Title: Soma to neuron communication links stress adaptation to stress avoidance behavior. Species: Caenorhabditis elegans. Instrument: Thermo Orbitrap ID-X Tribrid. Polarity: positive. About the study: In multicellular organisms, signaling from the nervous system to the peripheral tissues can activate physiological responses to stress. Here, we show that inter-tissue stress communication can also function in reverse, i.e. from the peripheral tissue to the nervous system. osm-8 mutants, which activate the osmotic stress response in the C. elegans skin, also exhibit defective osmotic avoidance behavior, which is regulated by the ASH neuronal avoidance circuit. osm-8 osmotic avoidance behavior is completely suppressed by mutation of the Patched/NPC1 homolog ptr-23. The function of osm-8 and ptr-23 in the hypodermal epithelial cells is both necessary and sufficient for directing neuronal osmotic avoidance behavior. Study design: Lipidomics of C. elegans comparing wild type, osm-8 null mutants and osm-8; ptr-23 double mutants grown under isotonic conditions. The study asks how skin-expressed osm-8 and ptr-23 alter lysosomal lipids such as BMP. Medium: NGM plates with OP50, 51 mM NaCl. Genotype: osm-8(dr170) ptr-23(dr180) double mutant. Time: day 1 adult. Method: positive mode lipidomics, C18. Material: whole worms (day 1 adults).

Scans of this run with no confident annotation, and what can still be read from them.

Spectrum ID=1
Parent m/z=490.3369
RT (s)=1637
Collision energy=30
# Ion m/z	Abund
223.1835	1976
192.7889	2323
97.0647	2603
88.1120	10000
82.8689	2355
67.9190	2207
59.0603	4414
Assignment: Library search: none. No formula scored well. By mass alone: 97.0647 C6H9O+, 88.1120 C5H14N+, 59.0603 C2H7N2+. The spectrum may be mixed.

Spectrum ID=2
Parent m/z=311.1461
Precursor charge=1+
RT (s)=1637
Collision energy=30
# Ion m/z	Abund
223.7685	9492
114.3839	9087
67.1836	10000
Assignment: Best ion formula, uncertain: C14H24NaO6+. Another ion of the same compound would help confirm this. Much of the strong signal is not assigned to this ion. The spectrum may be mixed.

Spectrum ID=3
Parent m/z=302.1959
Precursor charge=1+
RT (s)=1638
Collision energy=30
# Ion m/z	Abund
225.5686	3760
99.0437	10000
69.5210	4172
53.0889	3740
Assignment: Ion formula C15H28NO5+; adduct and structure open. A better scan would help confirm this. Much of the strong signal is not assigned to this ion.

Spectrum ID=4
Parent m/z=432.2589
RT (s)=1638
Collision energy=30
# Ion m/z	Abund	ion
329.8817	1891
208.9512	1888
127.8930	1670
89.9392	2188
88.1120	10000	C5H14N+
Assignment: Best ion formula, uncertain: C21H38NO8+. A better scan would help confirm this. The spectrum may be mixed.

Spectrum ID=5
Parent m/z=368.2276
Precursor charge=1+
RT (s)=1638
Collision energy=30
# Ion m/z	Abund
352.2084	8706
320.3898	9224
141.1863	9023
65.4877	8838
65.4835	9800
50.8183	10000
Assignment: Best ion formula, uncertain: C16H34NO8+. Another ion of the same compound would help confirm this. Much of the strong signal is not assigned to this ion.

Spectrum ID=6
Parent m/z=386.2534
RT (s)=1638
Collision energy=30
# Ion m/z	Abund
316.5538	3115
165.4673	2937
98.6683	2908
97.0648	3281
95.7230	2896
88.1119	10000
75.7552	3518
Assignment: Best ion formula, uncertain: C20H36NO6+. A better scan would help confirm this. Much of the strong signal is not assigned to this ion. The spectrum may be mixed.

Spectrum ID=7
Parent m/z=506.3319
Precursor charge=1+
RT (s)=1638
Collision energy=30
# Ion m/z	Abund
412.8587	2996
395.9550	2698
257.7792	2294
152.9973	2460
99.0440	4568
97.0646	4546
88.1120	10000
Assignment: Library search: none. Ranked ion formulas (unconfirmed): C25H48NO9+ (54% of fragment height). By mass alone: 99.0440 C5H7O2+, 97.0646 C6H9O+, 88.1120 C5H14N+. The spectrum may be mixed.

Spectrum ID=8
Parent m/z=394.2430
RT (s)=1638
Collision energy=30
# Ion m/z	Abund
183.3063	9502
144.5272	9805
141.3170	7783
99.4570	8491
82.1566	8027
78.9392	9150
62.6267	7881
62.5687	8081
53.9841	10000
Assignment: Best ion formula, uncertain: C18H36NO8+. Another ion of the same compound would help confirm this. Much of the strong signal is not assigned to this ion.

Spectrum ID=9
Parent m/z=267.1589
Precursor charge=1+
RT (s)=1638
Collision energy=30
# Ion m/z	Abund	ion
169.0853	9937	C9H13O3+
143.2782	8965
112.6939	8379
109.0649	10000	C7H9O+
Assignment: Ion formula C15H23O4+; adduct and structure open. A better scan would help confirm this.

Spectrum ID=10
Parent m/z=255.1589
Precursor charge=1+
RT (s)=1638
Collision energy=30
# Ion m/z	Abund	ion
219.1039	6289
177.2000	5908
111.0444	10000	C6H7O2+
109.1011	6021	C8H13+
Assignment: Best ion formula, uncertain: C14H23O4+. The spectrum may be mixed.

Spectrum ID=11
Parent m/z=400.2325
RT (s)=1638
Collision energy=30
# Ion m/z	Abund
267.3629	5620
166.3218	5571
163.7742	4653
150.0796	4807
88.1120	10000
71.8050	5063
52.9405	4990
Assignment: Best ion formula, uncertain: C20H34NO7+. A better scan would help confirm this. Much of the strong signal is not assigned to this ion. The spectrum may be mixed.

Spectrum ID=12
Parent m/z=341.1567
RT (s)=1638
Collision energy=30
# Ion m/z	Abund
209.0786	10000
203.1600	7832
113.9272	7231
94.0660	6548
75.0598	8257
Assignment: Ion formula C15H26NaO7+; adduct and structure open. Another ion of the same compound would help confirm this. Much of the strong signal is not assigned to this ion. The spectrum may be mixed.

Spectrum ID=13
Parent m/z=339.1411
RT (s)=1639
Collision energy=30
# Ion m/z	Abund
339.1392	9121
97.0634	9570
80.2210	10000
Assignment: Ion formula C15H24NaO7+; adduct and structure open. Another ion of the same compound would help confirm this.

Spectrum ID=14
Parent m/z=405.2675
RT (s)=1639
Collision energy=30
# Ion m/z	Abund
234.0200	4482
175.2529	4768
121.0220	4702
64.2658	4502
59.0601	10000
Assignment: Best ion formula, uncertain: C20H38NO7+. What was isolated is the M+1 isotope of that ion. The spectrum may be mixed.

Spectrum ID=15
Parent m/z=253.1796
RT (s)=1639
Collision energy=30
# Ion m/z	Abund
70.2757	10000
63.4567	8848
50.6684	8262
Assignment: Best ion formula, uncertain: C15H25O3+. A better scan would help confirm this. Much of the strong signal is not assigned to this ion. The spectrum may be mixed.

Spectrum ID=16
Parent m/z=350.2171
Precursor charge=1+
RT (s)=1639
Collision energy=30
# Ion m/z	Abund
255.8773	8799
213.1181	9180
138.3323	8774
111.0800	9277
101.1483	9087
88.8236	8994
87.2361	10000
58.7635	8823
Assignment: Ion formula C16H32NO7+; adduct and structure open. A better scan would help confirm this. Much of the strong signal is not assigned to this ion.
